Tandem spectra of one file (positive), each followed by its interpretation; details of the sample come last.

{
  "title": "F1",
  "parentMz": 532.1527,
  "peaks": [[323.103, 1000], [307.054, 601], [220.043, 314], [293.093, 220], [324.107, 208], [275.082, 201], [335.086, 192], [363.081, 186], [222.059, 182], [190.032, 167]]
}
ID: C28H26N3O6S+; most likely C28H25N3O6S as [M+H]+. No structure assigned. Eluted at 23.8 min.
Annotated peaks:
  190.032 = C10H8NOS+
  220.043 = C11H10NO2S+
  222.059 = C11H12NO2S+
  275.082 = C17H11N2O2+
  293.093 = C17H13N2O3+
  323.103 = C18H15N2O4+
  363.081 = C20H15N2O3S+

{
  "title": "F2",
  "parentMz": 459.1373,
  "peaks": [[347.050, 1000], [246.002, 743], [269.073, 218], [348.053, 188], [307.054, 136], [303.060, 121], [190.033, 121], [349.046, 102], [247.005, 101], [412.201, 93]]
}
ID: C21H28N2NaO4S2+; most likely C21H28N2O4S2 as [M+Na]+. No structure assigned. Another ion of the same compound would help confirm this. Eluted at 24.3 min.
Annotated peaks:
  269.073 = C13H14N2NaOS+
  303.060 = C13H16N2NaOS2+
  307.054 = C12H16N2NaO2S2+
  347.050 = C14H16N2NaO3S2+

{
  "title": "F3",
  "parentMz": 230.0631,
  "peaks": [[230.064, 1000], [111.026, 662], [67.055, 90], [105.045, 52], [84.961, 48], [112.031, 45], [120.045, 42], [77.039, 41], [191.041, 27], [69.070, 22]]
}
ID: Candidate ion formulas, none certain: C13H12NOS+ 0.93. Top candidate: [M+H]+ of C13H11NOS. Under C13H12NOS+: main product ions: 120.045 C7H6NO+, 111.026 C6H7S+, 77.039 C6H5+, 67.055 C5H7+. Eluted at 24.6 min.

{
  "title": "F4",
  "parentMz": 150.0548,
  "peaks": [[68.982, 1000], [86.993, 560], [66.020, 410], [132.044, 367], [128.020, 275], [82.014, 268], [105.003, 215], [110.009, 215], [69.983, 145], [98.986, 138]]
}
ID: C8H8NO2+; most likely C8H7NO2 as [M+H]+. No structure assigned. Much of the strong signal is not assigned to this ion. Eluted at 24.5 min.

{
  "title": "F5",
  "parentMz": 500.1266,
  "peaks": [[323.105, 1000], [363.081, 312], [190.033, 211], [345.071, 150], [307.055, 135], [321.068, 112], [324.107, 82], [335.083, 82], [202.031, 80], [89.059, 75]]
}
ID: C27H22N3O5S+; most likely C27H21N3O5S as [M+H]+. No structure assigned. Eluted at 23.8 min.
Annotated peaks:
  190.033 = C10H8NOS+
  321.068 = C15H15NO5S+•
  323.105 = C18H15N2O4+
  345.071 = C20H13N2O2S+
  363.081 = C20H15N2O3S+

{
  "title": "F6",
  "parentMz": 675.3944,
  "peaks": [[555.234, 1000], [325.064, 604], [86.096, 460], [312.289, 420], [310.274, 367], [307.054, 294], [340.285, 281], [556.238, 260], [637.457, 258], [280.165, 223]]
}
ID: By mass alone: 86.096 C5H12N+. Eluted at 26.5 min.

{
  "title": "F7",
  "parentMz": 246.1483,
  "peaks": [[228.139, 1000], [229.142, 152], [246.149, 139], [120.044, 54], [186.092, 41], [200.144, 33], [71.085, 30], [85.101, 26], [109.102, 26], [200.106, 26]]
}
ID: C15H20NO2+; most likely C15H19NO2 as [M+H]+. No structure assigned. Eluted at 23.7 min.
Annotated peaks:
  120.044 = C7H6NO+
  186.092 = C12H12NO+ (loss of C3H8O)
  228.139 = C15H18NO+ (loss of H2O)
  246.149 = C15H20NO2+ precursor

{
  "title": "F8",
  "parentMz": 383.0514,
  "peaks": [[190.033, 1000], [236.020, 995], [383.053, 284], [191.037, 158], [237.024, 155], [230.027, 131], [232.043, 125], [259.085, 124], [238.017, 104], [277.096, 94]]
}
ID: C19H15N2O3S2+; most likely C19H14N2O3S2 as [M+H]+. No structure assigned. Eluted at 25.1 min.
Annotated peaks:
  190.033 = C10H8NOS+
  230.027 = C12H8NO2S+
  232.043 = C12H10NO2S+
  236.020 = C11H10NOS2+
  383.053 = C19H15N2O3S2+ precursor
Possible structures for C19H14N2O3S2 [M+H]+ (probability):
  8% O=C1N=C(c2ccccc2O)SC1Cc1csc(-c2ccccc2O)n1 (in silico)
  3% O=C1N=C(c2ccc(O)cc2)SC1Cc1csc(-c2ccc(O)cc2)n1 (in silico)
  89% none of these

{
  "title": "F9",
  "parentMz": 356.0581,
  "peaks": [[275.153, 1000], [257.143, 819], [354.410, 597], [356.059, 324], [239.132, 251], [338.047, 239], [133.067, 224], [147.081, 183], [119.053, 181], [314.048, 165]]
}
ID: Mass differences fit C2H2O to 314.048. Eluted at 25.3 min.

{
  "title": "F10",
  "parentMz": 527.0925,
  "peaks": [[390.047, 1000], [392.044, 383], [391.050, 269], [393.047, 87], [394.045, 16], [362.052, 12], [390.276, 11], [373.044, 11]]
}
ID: Candidate ion formulas, none certain: C25H23N2O7S2+ 0.11. Eluted at 26.0 min.

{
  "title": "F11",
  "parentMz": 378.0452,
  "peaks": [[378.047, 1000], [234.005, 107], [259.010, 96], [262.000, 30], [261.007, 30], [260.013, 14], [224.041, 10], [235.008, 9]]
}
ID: Candidate ion formulas, none certain: C11H17NNaO10S+ 0.34. Eluted at 25.9 min.

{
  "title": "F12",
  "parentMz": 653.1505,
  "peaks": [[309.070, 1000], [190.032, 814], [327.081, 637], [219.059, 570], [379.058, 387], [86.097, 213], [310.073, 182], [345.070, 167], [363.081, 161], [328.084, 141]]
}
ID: Ion formula probably C34H29N4O6S2+. Eluted at 24.5 min.
Annotated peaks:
  86.097 = C5H12N+
  190.032 = C10H8NOS+
  219.059 = C11H11N2OS+

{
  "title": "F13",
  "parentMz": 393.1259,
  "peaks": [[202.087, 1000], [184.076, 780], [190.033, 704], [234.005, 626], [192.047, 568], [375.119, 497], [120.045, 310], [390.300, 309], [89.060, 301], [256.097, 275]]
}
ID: By mass alone: 89.060 C4H9O2+. Candidate ion formulas, none certain: C19H22FN2O4S+ 0.39. Eluted at 26.1 min.

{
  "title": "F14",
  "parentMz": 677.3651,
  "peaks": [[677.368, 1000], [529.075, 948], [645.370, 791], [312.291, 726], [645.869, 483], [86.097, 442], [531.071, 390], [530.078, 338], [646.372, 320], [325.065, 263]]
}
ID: By mass alone: 86.097 C5H12N+. Eluted at 23.6 min.

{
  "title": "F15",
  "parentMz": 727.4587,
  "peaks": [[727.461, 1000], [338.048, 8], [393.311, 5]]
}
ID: Composition C37H68NaO12+; not identified further. Another ion of the same compound would help confirm this. Eluted at 25.1 min.

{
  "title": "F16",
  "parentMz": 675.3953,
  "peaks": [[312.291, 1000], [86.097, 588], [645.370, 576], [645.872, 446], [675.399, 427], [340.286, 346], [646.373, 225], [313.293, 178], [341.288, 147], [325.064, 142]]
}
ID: By mass alone: 86.097 C5H12N+. Eluted at 24.9 min.

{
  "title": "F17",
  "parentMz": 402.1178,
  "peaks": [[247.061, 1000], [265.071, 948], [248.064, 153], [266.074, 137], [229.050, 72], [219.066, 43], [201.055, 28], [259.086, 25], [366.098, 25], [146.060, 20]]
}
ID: Ion formula probably C20H20NO8+. Eluted at 25.1 min.
Annotated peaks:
  219.066 = C12H11O4+
  229.050 = C13H9O4+
  247.061 = C13H11O5+
  265.071 = C13H13O6+

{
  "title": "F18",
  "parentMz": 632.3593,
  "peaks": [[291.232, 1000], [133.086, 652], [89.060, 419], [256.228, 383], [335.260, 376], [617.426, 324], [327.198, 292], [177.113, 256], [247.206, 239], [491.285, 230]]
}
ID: By mass alone: 133.086 C6H13O3+, 89.060 C4H9O2+. Eluted at 25.3 min.

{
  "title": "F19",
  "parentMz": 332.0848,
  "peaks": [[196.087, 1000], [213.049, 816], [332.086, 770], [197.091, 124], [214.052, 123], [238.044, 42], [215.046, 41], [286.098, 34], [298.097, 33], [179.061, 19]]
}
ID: Ion formula probably C19H14N3OS+. Eluted at 25.0 min.
Annotated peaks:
  196.087 = C12H10N3+
  213.049 = C12H9N2S+
  238.044 = C13H8N3S+ (loss of C6H6O)
  332.086 = C19H14N3OS+ precursor

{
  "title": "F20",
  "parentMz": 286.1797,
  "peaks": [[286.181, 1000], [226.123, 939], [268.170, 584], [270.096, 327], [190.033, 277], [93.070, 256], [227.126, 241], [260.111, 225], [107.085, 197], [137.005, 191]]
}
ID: C18H24NO2+; most likely C18H23NO2 as [M+H]+. No structure assigned. Eluted at 26.1 min.
Annotated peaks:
  93.070 = C7H9+
  107.085 = C8H11+
  226.123 = C15H16NO+ (loss of C3H8O)
  268.170 = C18H22NO+ (loss of H2O)
  286.181 = C18H24NO2+ precursor

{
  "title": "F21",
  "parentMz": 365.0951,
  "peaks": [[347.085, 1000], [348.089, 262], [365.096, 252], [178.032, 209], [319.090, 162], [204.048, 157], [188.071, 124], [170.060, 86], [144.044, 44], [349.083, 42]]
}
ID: C20H17N2O3S+; most likely C20H16N2O3S as [M+H]+. No structure assigned. Eluted at 24.5 min.
Annotated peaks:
  144.044 = C9H6NO+
  170.060 = C11H8NO+
  178.032 = C9H8NOS+
  188.071 = C11H10NO2+
  204.048 = C11H10NOS+
  319.090 = C19H15N2OS+ (loss of CH2O2)
  347.085 = C20H15N2O2S+ (loss of H2O)
  365.096 = C20H17N2O3S+ precursor

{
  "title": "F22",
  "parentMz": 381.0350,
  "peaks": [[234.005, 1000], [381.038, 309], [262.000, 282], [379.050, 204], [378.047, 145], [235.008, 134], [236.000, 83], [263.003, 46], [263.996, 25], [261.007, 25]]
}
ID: Ion formula probably C19H13N2O3S2+. Eluted at 26.0 min.
Annotated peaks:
  234.005 = C11H8NOS2+
  262.000 = C12H8NO2S2+
  381.038 = C19H13N2O3S2+ precursor

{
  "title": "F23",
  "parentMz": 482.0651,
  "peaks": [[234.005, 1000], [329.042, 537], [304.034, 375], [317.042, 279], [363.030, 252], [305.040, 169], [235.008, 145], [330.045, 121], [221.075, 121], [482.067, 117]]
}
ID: C23H20N3O3S3+; most likely C23H19N3O3S3 as [M+H]+. No structure assigned. Eluted at 25.4 min.
Annotated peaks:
  221.075 = C11H13N2OS+
  234.005 = C11H8NOS2+
  317.042 = C15H13N2O2S2+
  329.042 = C16H13N2O2S2+
  363.030 = C16H15N2O2S3+
  482.067 = C23H20N3O3S3+ precursor

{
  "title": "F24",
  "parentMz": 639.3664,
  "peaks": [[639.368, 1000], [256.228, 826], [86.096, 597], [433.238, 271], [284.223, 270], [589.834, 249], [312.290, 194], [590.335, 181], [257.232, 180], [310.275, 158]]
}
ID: By mass alone: 86.096 C5H12N+. Eluted at 26.6 min.

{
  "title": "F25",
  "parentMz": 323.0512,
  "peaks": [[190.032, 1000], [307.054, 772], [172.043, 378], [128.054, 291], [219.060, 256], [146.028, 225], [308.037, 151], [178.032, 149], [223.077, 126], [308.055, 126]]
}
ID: C14H15N2O3S2+; most likely C14H14N2O3S2 as [M+H]+. No structure assigned. Eluted at 24.0 min.
Annotated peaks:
  128.054 = C6H10NS+
  146.028 = C5H8NO2S+
  172.043 = C7H10NO2S+
  178.032 = C9H8NOS+
  190.032 = C10H8NOS+
  219.060 = C11H11N2OS+
Possible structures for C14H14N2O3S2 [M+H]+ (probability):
  26% CN1C(C(=O)O)CSC1c1csc(-c2ccccc2O)n1
  74% none of these

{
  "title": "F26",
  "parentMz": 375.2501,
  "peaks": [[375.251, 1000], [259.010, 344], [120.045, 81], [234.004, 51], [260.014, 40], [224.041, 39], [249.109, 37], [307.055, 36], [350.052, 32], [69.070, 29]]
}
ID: By mass alone: 69.070 C5H9+. Eluted at 26.1 min.

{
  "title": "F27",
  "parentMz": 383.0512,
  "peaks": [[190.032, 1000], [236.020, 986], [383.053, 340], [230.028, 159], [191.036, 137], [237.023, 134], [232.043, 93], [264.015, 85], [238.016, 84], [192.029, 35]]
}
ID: C19H15N2O3S2+; most likely C19H14N2O3S2 as [M+H]+. No structure assigned. Eluted at 24.1 min.
Annotated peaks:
  190.032 = C10H8NOS+
  230.028 = C12H8NO2S+
  232.043 = C12H10NO2S+
  236.020 = C11H10NOS2+
  264.015 = C12H10NO2S2+
Possible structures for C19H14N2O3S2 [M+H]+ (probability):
  8% O=C1N=C(c2ccccc2O)SC1Cc1csc(-c2ccccc2O)n1 (in silico)
  3% O=C1N=C(c2ccc(O)cc2)SC1Cc1csc(-c2ccc(O)cc2)n1 (in silico)
  89% none of these

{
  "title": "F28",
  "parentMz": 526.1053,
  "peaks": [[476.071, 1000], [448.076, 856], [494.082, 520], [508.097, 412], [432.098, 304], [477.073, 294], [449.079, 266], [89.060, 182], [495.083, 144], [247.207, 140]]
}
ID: Mass differences fit H2O to 508.097, CH4O to 494.082. By mass alone: 89.060 C4H9O2+. Eluted at 25.7 min.

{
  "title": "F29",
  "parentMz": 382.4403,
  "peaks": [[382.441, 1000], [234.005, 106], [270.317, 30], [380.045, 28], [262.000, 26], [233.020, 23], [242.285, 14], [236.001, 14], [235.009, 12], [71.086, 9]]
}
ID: Ion formula probably C26H56N+. Eluted at 26.5 min.

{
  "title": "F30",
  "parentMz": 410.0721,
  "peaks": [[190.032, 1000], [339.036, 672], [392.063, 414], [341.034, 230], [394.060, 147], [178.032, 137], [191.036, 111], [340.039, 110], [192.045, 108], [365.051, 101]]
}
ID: Mass differences fit H2O to 392.063. Candidate ion formulas, none certain: C18H20NO6S2+ 0.18. Eluted at 23.8 min.

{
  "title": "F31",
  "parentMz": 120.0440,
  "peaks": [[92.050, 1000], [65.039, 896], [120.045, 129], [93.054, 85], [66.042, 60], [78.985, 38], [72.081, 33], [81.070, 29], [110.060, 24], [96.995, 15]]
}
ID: [M+H-H2O]+ of C7H7NO2; best candidate, uncertain: 2-Aminobenzoic acid, Nc1ccccc1C(=O)O. Another ion of the same compound would help confirm this. Eluted at 25.1 min.
Annotated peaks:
  65.039 = C5H5+ (loss of C2HNO)
  92.050 = C6H6N+ (loss of CO)
  120.045 = C7H6NO+ precursor

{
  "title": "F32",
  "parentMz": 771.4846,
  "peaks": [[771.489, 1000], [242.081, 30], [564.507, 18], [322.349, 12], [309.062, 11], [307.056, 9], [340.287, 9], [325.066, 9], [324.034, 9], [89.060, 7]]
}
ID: By mass alone: 89.060 C4H9O2+. Eluted at 24.9 min.

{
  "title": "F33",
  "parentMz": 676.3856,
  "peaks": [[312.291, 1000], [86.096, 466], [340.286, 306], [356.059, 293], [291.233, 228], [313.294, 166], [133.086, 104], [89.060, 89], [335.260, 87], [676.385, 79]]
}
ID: By mass alone: 133.086 C6H13O3+, 89.060 C4H9O2+, 86.096 C5H12N+. Eluted at 25.2 min.

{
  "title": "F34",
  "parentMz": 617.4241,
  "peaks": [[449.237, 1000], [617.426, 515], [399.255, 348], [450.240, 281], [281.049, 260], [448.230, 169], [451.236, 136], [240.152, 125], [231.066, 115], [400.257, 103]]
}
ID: C32H66NaO5S2+; most likely C32H66O5S2 as [M+Na]+. No structure assigned. Eluted at 26.5 min.
Annotated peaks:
  399.255 = C20H40NaO4S+
  449.237 = C20H42NaO5S2+
  617.426 = C32H66NaO5S2+ precursor
Possible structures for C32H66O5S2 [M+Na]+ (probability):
  16% CCCCCCCCCCCCS(=O)CCOCCOCCOCCS(=O)CCCCCCCCCCCC (in silico)
  84% none of these

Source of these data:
Organism: Pseudomonas protegens
Acquired on: maXis
Preparation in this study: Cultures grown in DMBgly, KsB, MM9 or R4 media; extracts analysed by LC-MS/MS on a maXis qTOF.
This injection: strain: Pf5; medium: DMBgly
Data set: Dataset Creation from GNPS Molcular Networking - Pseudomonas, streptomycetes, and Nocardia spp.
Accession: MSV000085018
